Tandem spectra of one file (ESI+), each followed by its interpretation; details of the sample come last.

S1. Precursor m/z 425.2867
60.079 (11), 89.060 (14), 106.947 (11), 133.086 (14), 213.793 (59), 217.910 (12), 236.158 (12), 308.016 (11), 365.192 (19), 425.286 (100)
Ion formula probably C22H42NaO6+. The spectrum may be mixed. Retention 5.6 min. CE 30.

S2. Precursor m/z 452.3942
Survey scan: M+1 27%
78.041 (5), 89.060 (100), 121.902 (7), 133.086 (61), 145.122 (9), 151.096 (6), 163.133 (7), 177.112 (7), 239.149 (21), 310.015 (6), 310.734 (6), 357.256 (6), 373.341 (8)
[M+NH4]+ of C24H50O6; a weak lead is CCCCCCCCCCCCCCOCCOCCOCCOCCOCCO or something close to it. Class: Organooxygen compounds. Confidence 0.52. Retention 5.6 min. CE 30.
Structure candidates for C24H50O6 [M+NH4]+, most likely first: CCCCCCCCCCCCCCOCCOCCOCCOCCOCCO, p=42%; something else, p=58%
Peak formulas, by exact mass: 145.122: C8H17O2+; 151.096: C6H15O4+; 163.133: C8H19O3+; 239.149: C10H23O6+

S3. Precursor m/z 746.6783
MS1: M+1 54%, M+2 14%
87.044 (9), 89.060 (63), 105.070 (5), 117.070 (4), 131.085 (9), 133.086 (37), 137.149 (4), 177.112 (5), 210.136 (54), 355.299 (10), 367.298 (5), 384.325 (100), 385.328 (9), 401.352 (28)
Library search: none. Formula: undetermined. Small ions: 133.086 C6H13O3+, 131.085 C10H11+, 105.070 C8H9+, 89.060 C4H9O2+, 87.044 C4H7O2+. Often a marker: 133.086 (polyethylene glycol unit), 89.060 (polyethylene glycol unit); isomers are possible. Retention 5.6 min. CE 30.

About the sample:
MS platform: Thermo Q Exactive HF-X Orbitrap
Study design: Lipidomics of plasma lipoprotein fractions separated by size exclusion chromatography from transgenic mice carrying human PNPLA3 I148M or wild-type PNPLA3. The aim is to compare triglyceride abundance across VLDL fractions to assess VLDL secretion differences.
This injection: run type: pooled QC; method: reversed phase C30, polarity switching; material: Blood (plasma); chromatography: Reversed phase; Thermo Accucore C30 (150 x 2.1 mm, 2.6 µm); sec fraction: QC Pool
Study: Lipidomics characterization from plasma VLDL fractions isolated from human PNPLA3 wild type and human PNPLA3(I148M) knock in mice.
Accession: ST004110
